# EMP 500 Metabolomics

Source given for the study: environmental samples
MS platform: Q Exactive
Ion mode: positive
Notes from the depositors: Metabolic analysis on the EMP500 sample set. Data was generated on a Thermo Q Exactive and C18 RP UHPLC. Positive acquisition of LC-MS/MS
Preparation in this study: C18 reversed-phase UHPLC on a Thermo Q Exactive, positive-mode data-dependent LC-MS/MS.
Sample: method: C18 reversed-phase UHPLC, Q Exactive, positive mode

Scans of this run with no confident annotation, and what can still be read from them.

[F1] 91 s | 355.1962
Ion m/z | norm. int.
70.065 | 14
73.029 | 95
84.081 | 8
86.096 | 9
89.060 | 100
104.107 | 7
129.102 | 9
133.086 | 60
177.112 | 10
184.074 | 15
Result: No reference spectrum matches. No formula scored well. Fragments with one fitting formula: 133.086 C6H13O3+, 104.107 C5H14NO+, 89.060 C4H9O2+, 86.096 C5H12N+, 84.081 C5H10N+, 73.029 C3H5O2+, 70.065 C4H8N+.

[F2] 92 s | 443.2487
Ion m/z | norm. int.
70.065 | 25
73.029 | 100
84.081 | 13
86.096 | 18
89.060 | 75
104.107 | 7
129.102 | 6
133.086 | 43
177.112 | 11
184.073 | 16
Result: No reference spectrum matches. Candidate ion formulas, none certain: C20H35N4O7+ (score 0.20, explains 97%). Fragments with one fitting formula: 133.086 C6H13O3+, 129.102 C6H13N2O+, 104.107 C5H14NO+, 89.060 C4H9O2+, 86.096 C5H12N+, 84.081 C5H10N+, 73.029 C3H5O2+, 70.065 C4H8N+.

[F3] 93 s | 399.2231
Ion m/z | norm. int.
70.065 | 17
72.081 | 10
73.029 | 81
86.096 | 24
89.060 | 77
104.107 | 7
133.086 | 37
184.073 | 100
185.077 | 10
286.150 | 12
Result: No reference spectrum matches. No formula scored well. Fragments with one fitting formula: 133.086 C6H13O3+, 104.107 C5H14NO+, 89.060 C4H9O2+, 86.096 C5H12N+, 73.029 C3H5O2+, 72.081 C4H10N+, 70.065 C4H8N+.

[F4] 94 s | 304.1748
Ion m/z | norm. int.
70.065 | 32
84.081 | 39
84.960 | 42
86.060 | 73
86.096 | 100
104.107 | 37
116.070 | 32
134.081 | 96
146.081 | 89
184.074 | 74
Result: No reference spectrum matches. Candidate ion formulas, none certain: C14H26NO6+ (score 0.72, explains 80%). Under C14H26NO6+: fragments: 146.081 C6H12NO3+, 134.081 C5H12NO3+, 116.070 C5H10NO2+, 104.107 C5H14NO+, 86.096 C5H12N+, 86.060 C4H8NO+, 84.081 C5H10N+, 70.065 C4H8N+.

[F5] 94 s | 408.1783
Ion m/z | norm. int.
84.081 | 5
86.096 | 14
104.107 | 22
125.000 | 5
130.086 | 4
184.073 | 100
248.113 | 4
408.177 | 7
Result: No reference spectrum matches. No formula scored well. Fragments with one fitting formula: 104.107 C5H14NO+, 86.096 C5H12N+.

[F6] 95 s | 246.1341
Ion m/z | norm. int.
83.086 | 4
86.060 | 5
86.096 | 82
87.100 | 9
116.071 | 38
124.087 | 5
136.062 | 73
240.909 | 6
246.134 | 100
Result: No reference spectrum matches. No formula scored well. Fragments with one fitting formula: 136.062 C5H6N5+, 124.087 C6H10N3+, 116.071 C5H10NO2+, 86.096 C5H12N+, 86.060 C4H8NO+, 83.086 C6H11+.

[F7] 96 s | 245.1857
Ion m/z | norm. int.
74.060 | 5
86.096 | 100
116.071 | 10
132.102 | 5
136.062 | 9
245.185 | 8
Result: [M+H]+ of C12H24N2O3; a weak lead is H-Leu-Ile-OH, CCC(C)C(NC(=O)C(N)CC(C)C)C(=O)O or something close to it.
Peak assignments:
- 74.060: C3H8NO+
- 86.096: C5H12N+
- 116.071: C5H10NO2+
- 132.102: C6H14NO2+
- 245.185: C12H25N2O3+ (precursor)
Ranked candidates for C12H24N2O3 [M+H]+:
- Isoleucylisoleucine, CCC(C)C(N)C(=O)NC(C(=O)O)C(C)CC: 6%
- Leucylleucine, CC(C)CC(N)C(=O)NC(CC(C)C)C(=O)O: 5%
- H-Leu-Ile-OH, CCC(C)C(NC(=O)C(N)CC(C)C)C(=O)O: 5%
- H-Ile-Leu-OH, CCC(C)C(N)C(=O)NC(CC(C)C)C(=O)O: 4%
- something else: 80%

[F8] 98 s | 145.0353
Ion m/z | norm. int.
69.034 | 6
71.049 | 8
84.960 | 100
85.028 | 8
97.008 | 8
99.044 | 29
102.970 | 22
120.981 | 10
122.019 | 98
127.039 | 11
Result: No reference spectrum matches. No formula scored well. Fragments with one fitting formula: 99.044 C5H7O2+, 85.028 C4H5O2+, 71.049 C4H7O+, 69.034 C4H5O+.

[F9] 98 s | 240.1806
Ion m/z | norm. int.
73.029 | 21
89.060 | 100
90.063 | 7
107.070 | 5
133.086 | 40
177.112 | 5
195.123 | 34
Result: [M+NH4]+ of C10H22O5; a weak lead is 3,6,9,12-Tetraoxatetradecan-1-ol, CCOCCOCCOCCOCCO or something close to it.
Peak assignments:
- 73.029: C3H5O2+
- 89.060: C4H9O2+
- 107.070: C4H11O3+
- 177.112: C8H17O4+
- 195.123: C8H19O5+
Ranked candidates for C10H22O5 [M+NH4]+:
- 3,6,9,12-Tetraoxatetradecan-1-ol, CCOCCOCCOCCOCCO: 45%
- something else: 55%

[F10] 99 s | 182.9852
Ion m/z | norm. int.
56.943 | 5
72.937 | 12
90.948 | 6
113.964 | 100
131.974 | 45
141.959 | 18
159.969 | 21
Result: Reads as inorganic or metal-containing ion.

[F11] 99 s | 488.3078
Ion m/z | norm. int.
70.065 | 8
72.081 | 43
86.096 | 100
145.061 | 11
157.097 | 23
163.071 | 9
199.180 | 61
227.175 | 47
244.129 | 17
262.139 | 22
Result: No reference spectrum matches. Candidate ion formulas, none certain: C22H42N5O7+ (score 0.14, explains 98%). Fragments with one fitting formula: 157.097 C7H13N2O2+, 145.061 C5H9N2O3+, 86.096 C5H12N+, 72.081 C4H10N+, 70.065 C4H8N+.

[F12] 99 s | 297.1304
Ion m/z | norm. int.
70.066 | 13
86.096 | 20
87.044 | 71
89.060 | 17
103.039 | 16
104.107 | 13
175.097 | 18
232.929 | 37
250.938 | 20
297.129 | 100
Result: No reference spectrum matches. No formula scored well. Fragments with one fitting formula: 104.107 C5H14NO+, 103.039 C4H7O3+, 89.060 C4H9O2+, 87.044 C4H7O2+, 86.096 C5H12N+, 70.066 C4H8N+.

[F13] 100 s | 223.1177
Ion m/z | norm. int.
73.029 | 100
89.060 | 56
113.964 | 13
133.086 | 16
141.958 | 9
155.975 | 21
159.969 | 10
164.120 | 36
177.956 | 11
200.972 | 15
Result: Likely 2-[2-[2-(2-hydroxyethoxy)ethoxy]ethoxy]ethyl formate, O=COCCOCCOCCOCCO (C9H18O6, [M+H]+). Likely class: Carboxylic acids and derivatives.
Peak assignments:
- 73.029: C3H5O2+
- 89.060: C4H9O2+
- 133.086: C6H13O3+
Ranked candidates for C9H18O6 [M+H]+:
- 2-[2-[2-(2-hydroxyethoxy)ethoxy]ethoxy]ethyl formate, O=COCCOCCOCCOCCO: 76%
- something else: 24%

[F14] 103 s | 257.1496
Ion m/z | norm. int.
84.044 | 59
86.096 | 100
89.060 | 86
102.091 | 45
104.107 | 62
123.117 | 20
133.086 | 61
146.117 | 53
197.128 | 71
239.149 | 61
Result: Best ion formula, uncertain: C12H21N2O4+. Likely class: Carboxylic acids and derivatives.
Peak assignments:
- 84.044: C4H6NO+
- 86.096: C5H12N+
- 89.060: C4H9O2+
- 102.091: C5H12NO+
- 104.107: C5H14NO+
- 123.117: C9H15+
- 133.086: C6H13O3+
- 146.117: C7H16NO2+
- 197.128: C10H17N2O2+

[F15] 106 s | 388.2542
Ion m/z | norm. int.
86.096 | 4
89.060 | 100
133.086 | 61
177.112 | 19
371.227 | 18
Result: Likely Octaethylene glycol, OCCOCCOCCOCCOCCOCCOCCOCCO (C16H34O9, [M+NH4]+). Likely class: Organooxygen compounds.
Peak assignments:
- 89.060: C4H9O2+
- 133.086: C6H13O3+
- 177.112: C8H17O4+
- 371.227: C16H35O9+
Ranked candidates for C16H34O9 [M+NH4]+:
- Octaethylene glycol, OCCOCCOCCOCCOCCOCCOCCOCCO: 90%
- something else: 10%

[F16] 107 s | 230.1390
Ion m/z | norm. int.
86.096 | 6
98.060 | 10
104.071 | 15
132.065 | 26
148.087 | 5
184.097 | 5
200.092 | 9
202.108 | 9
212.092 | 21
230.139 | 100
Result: Best ion formula, uncertain: C11H20NO4+.
Peak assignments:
- 86.096: C5H12N+
- 98.060: C5H8NO+
- 104.071: C4H10NO2+
- 132.065: C5H10NO3+
- 184.097: C9H14NO3+
- 200.092: C9H14NO4+
- 202.108: C9H16NO4+
- 230.139: C11H20NO4+ (precursor)

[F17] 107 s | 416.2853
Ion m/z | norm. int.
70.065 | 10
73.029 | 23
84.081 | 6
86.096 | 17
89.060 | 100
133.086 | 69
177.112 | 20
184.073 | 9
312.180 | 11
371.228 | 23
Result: Ion C18H42NO9+, likely [M+NH4]+ of C18H38O9; structure open. Likely class: Organooxygen compounds.
Peak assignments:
- 73.029: C3H5O2+
- 89.060: C4H9O2+
- 133.086: C6H13O3+
- 177.112: C8H17O4+
- 371.228: C16H35O9+
Ranked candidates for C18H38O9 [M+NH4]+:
- 3,6,9,12,15,18,21,24-octaoxahexacosan-1-ol, CCOCCOCCOCCOCCOCCOCCOCCOCCO: 41%
- something else: 59%

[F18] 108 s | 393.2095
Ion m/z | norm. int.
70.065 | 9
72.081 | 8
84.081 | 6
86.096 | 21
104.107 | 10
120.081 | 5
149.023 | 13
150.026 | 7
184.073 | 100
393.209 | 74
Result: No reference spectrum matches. No formula scored well. Fragments with one fitting formula: 104.107 C5H14NO+, 86.096 C5H12N+, 84.081 C5H10N+, 72.081 C4H10N+, 70.065 C4H8N+.

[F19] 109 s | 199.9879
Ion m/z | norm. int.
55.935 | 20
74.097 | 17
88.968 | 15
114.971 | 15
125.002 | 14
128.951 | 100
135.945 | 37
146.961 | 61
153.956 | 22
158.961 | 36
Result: Reads as inorganic or metal-containing ion.

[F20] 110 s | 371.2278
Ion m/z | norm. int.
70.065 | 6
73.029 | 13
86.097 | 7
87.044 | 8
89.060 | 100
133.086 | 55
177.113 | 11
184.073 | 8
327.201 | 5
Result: Tentatively Octaethylene glycol, OCCOCCOCCOCCOCCOCCOCCOCCO (C16H34O9, [M+H]+).
Peak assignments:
- 73.029: C3H5O2+
- 87.044: C4H7O2+
- 89.060: C4H9O2+
- 133.086: C6H13O3+
- 177.113: C8H17O4+
- 327.201: C14H31O8+
Ranked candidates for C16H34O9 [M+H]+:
- Octaethylene glycol, OCCOCCOCCOCCOCCOCCOCCOCCO: 65%
- something else: 35%

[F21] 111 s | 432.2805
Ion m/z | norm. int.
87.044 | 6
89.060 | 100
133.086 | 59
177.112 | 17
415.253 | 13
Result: Likely Nonaethylene glycol, OCCOCCOCCOCCOCCOCCOCCOCCOCCO (C18H38O10, [M+NH4]+).
Peak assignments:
- 87.044: C4H7O2+
- 89.060: C4H9O2+
- 133.086: C6H13O3+
- 177.112: C8H17O4+
- 415.253: C18H39O10+
Ranked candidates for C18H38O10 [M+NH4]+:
- Nonaethylene glycol, OCCOCCOCCOCCOCCOCCOCCOCCOCCO: 88%
- something else: 12%

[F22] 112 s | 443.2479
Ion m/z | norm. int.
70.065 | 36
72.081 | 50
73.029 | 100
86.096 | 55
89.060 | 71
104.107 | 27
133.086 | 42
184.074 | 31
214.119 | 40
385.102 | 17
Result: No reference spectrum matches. No formula scored well. Fragments with one fitting formula: 133.086 C6H13O3+, 104.107 C5H14NO+, 89.060 C4H9O2+, 86.096 C5H12N+, 73.029 C3H5O2+, 72.081 C4H10N+, 70.065 C4H8N+.

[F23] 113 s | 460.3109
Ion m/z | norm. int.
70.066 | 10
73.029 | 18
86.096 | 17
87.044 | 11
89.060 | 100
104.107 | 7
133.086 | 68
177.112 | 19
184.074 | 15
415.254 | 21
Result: Tentatively PEG-10EO, CCOCCOCCOCCOCCOCCOCCOCCOCCOCCO (C20H42O10, [M+NH4]+). Likely class: Organooxygen compounds.
Peak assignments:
- 73.029: C3H5O2+
- 87.044: C4H7O2+
- 89.060: C4H9O2+
- 133.086: C6H13O3+
- 177.112: C8H17O4+
- 184.074: C9H12O4+•
- 415.254: C18H39O10+
Ranked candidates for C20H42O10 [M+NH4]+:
- PEG-10EO, CCOCCOCCOCCOCCOCCOCCOCCOCCOCCO: 52%
- something else: 48%

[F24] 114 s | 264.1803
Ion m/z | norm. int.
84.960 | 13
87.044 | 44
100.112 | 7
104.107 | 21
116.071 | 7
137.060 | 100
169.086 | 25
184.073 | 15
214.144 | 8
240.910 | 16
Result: Best ion formula, uncertain: C12H26NO5+. The call may need more than this one scan.
Peak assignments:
- 87.044: C4H7O2+
- 137.060: C8H9O2+
- 169.086: C9H13O3+
- 214.144: C11H20NO3+

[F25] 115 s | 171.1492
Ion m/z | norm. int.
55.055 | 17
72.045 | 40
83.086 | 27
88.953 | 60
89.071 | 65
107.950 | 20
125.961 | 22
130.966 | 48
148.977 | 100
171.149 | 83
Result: Ion C9H19N2O+, likely [M+H]+ of C9H18N2O; structure open. Much of the strong signal is not assigned to this ion.

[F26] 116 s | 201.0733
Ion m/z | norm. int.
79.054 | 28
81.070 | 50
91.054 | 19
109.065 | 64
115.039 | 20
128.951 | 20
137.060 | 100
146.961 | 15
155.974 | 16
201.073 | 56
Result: Reads as inorganic or metal-containing ion. This scan alone may not settle the call.

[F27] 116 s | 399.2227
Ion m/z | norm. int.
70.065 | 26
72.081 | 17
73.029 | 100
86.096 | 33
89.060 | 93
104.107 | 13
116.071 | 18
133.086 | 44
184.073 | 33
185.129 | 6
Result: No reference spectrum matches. Candidate ion formulas, none certain: C18H31N4O6+ (score 0.14, explains 100%). Fragments with one fitting formula: 133.086 C6H13O3+, 116.071 C5H10NO2+, 104.107 C5H14NO+, 89.060 C4H9O2+, 86.096 C5H12N+, 73.029 C3H5O2+, 72.081 C4H10N+, 70.065 C4H8N+.

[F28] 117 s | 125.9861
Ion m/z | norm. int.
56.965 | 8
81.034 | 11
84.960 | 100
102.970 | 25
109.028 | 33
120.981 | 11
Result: Reads as calcium adduct ion (CaC3H4NO2+).

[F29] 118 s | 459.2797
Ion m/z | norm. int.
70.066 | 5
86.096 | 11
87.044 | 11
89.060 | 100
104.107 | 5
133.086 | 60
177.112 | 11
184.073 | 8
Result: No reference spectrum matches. No formula scored well. Fragments with one fitting formula: 133.086 C6H13O3+, 104.107 C5H14NO+, 89.060 C4H9O2+, 87.044 C4H7O2+, 86.096 C5H12N+, 70.066 C4H8N+.

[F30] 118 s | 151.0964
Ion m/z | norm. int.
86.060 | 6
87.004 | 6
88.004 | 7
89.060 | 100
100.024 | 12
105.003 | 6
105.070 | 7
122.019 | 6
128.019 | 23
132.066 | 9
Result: Likely Triethylene glycol, OCCOCCOCCO (C6H14O4, [M+H]+).
Peak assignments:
- 89.060: C4H9O2+
Ranked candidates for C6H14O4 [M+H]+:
- Triethylene glycol, OCCOCCOCCO: 79%
- something else: 21%
